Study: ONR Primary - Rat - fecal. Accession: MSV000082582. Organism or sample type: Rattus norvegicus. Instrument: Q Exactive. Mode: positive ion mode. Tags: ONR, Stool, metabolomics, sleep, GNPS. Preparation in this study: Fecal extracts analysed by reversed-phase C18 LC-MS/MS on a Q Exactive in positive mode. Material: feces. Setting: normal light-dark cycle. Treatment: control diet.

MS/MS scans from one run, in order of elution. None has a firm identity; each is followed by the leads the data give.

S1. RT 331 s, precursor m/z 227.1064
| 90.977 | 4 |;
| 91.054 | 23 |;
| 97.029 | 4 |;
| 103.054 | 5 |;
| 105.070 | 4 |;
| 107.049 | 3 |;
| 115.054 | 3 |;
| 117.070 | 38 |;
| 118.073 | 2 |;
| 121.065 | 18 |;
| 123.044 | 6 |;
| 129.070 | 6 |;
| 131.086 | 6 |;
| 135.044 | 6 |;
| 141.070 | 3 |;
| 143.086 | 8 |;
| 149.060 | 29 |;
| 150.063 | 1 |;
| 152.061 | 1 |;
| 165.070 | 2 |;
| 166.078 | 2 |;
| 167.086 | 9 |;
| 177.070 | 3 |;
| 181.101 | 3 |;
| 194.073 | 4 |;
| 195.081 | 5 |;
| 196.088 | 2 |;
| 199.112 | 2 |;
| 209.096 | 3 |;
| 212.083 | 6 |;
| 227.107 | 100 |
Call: Neutral losses: CH4O to 195.081, C2H4O2 to 167.086, C6H6 to 149.060. Fragment formulas: 149.060 C9H9O2+, 121.065 C8H9O+, 117.070 C9H9+, 91.054 C7H7+. [M+H]+ of C15H14O2; best candidate, uncertain: Pinosylvin methyl ether, COc1cc(O)cc(C=Cc2ccccc2)c1. Likely class: Stilbenes. Confidence 0.65.
Chance of each structure for C15H14O2 [M+H]+: Pinosylvin methyl ether, COc1cc(O)cc(C=Cc2ccccc2)c1 (65%); C=C1C(OC)=CC(=O)C1C=Cc1ccccc1 (4%); 5-methoxy-2-[(E)-2-phenylethenyl]phenol, COc1ccc(C=Cc2ccccc2)c(O)c1 (3%); none of these (28%)

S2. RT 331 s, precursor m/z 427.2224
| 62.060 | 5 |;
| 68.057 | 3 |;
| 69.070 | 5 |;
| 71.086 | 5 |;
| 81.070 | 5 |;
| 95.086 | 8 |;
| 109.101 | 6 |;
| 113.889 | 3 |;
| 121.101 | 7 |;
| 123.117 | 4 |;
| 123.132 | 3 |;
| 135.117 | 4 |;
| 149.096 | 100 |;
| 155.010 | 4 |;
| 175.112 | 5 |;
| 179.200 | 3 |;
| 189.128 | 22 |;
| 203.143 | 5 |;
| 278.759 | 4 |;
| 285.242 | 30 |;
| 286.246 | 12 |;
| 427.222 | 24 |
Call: By mass alone: 149.096 C10H13O+, 121.101 C9H13+, 95.086 C7H11+. Formula: undetermined. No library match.

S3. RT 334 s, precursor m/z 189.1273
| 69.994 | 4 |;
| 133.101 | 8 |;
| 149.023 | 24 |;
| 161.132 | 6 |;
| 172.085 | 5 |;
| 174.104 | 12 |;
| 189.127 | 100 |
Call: Neutral losses: CO to 161.132. Fragment formulas: 161.132 C12H17+, 133.101 C10H13+. Ion formula probably C13H17O+.

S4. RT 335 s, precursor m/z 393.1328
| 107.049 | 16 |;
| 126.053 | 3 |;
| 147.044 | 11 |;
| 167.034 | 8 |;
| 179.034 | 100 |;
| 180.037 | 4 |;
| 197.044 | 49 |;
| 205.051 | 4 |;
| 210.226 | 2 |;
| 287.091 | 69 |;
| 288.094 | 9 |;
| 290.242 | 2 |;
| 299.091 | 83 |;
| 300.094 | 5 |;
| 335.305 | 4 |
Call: Main product ions: 299.091 C17H15O5+, 287.091 C16H15O5+, 197.044 C9H9O5+, 179.034 C9H7O4+. [M+H]+ of C23H20O6; a weak lead is methylphelligrin A, COc1cc2c(c(O)c1Cc1ccccc1O)C(=O)CC(c1ccc(O)cc1)O2 or something close to it. Confidence 0.52.
Chance of each structure for C23H20O6 [M+H]+: COc1cc(O)c(Cc2ccccc2O)c(O)c1C(=O)C=Cc1ccc(O)cc1 (17%); methylphelligrin A, COc1cc2c(c(O)c1Cc1ccccc1O)C(=O)CC(c1ccc(O)cc1)O2 (14%); Methylphelligrin B, COc1cc(O)c2c(c1Cc1ccccc1O)OC(c1ccc(O)cc1)CC2=O (11%); COc1cc(O)c(Cc2ccccc2O)c2c1C(=O)CC(c1ccc(O)cc1)O2 (in silico) (10%); none of these (48%)

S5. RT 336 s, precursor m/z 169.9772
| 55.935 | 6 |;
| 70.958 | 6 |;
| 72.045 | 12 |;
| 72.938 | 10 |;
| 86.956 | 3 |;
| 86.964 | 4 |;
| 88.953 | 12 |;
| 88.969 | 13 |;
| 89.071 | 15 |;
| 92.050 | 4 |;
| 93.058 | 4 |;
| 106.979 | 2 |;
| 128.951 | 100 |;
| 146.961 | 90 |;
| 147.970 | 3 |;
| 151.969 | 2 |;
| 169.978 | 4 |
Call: Reads as inorganic or metal-containing ion. Confidence 0.80.

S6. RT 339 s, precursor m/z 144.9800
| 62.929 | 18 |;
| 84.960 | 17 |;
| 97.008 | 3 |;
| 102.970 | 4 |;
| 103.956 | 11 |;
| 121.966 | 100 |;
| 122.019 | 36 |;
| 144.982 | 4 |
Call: Reads as inorganic or metal-containing ion. Confidence 0.80.

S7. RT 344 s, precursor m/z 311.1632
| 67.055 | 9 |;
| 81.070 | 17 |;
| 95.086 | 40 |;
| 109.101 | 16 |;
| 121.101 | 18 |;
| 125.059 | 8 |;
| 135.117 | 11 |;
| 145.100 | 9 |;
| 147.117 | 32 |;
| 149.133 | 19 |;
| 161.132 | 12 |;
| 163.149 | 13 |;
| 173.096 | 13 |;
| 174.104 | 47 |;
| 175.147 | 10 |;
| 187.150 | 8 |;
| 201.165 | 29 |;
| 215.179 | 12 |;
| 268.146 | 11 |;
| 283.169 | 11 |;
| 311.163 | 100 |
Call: Neutral losses: CO to 283.169. Ion formula probably C20H23O3+. This scan alone may not settle the call. Confidence 0.71.

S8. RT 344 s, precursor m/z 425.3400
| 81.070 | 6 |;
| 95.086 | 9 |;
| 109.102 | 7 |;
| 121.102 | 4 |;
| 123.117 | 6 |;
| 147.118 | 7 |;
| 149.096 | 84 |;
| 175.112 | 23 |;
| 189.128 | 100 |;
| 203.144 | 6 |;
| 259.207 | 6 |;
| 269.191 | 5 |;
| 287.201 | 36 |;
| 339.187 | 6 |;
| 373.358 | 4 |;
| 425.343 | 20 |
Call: Peaks explained: 189.128 C13H17O+, 149.096 C10H13O+. [M+H]+ of C29H44O2; best candidate, uncertain: alpha-Tocotrienol, CC(C)=CCCC(C)=CCCC(C)=CCCC1(C)CCc2c(C)c(O)c(C)c(C)c2O1. Likely class: Prenol lipids. Confidence 0.63.
Chance of each structure for C29H44O2 [M+H]+: alpha-Tocotrienol, CC(C)=CCCC(C)=CCCC(C)=CCCC1(C)CCc2c(C)c(O)c(C)c(C)c2O1 (63%); none of these (37%)

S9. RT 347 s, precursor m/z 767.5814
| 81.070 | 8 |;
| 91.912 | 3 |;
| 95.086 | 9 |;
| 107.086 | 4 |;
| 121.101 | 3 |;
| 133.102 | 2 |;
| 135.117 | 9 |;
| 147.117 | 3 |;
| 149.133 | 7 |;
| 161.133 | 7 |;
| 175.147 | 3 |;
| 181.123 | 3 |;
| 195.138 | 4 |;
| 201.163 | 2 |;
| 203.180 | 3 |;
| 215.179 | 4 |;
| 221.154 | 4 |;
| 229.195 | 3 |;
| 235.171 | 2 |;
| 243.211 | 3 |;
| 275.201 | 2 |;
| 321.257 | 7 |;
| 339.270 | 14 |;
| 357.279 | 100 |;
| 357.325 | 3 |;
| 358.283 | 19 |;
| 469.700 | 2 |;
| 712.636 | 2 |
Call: Main product ions: 357.279 C24H37O2+, 339.270 C24H35O+. [M+H]+ of C48H78O7; a weak lead is CC(CCC(=O)OC1CCC2(C)C(CCC3C2CC(O)C2(C)C(C(C)CCC(=O)O)CCC32)C1)C1CCC2C3CCC4CC(O)CCC4(C)C3CC(O)C12C or something close to it. Confidence 0.51.

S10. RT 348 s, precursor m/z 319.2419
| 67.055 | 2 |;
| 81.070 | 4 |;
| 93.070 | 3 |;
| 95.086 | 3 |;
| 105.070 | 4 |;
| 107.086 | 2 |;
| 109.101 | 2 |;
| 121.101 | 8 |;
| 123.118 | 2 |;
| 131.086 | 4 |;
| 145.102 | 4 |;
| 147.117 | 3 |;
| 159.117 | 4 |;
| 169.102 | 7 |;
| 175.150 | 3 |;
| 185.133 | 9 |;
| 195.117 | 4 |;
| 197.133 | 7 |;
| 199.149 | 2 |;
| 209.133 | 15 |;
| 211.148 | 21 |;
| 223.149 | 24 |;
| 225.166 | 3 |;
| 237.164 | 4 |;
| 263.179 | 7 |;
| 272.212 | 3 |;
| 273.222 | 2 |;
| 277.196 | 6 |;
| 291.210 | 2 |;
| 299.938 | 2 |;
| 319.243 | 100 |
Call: Neutral losses: C3H6 to 277.196, C4H8 to 263.179. Ion formula probably C24H31+. Confidence 0.72.

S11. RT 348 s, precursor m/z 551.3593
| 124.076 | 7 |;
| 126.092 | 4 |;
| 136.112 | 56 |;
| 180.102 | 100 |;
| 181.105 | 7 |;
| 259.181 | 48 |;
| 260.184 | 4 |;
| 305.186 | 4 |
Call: By mass alone: 136.112 C9H14N+, 124.076 C7H10NO+. Candidate ion formulas, none certain: C32H47N4O4+ (95% of fragment height). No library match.

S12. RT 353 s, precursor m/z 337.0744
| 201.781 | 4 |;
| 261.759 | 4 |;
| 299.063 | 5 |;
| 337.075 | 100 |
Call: Reads as siloxane background ion. This scan alone may not settle the call. Confidence 0.93.

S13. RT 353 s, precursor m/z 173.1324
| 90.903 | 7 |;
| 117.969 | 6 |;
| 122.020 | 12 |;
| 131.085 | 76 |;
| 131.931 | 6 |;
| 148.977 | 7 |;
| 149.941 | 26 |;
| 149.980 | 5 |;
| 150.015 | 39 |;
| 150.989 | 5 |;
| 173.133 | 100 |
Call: Neutral losses: C3H6 to 131.085. Ion formula C13H17+; adduct and structure open. This scan alone may not settle the call.

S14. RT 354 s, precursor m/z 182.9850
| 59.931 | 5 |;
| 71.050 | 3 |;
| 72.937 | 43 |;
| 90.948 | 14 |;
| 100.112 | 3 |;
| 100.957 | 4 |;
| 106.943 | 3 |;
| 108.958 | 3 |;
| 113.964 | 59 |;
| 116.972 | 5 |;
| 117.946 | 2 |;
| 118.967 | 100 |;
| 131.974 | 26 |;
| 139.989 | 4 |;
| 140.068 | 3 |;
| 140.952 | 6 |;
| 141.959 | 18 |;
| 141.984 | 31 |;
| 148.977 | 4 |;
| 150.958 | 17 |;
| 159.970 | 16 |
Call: Reads as inorganic or metal-containing ion. Confidence 0.80.

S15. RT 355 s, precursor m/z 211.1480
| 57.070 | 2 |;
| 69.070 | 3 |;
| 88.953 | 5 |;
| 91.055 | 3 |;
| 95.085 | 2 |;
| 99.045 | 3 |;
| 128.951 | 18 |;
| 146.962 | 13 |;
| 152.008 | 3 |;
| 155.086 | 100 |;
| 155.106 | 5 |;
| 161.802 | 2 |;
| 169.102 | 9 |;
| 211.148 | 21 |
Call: Neutral losses: C4H8 to 155.086. Ion formula C16H19+; adduct and structure open. This scan alone may not settle the call. Confidence 0.96.
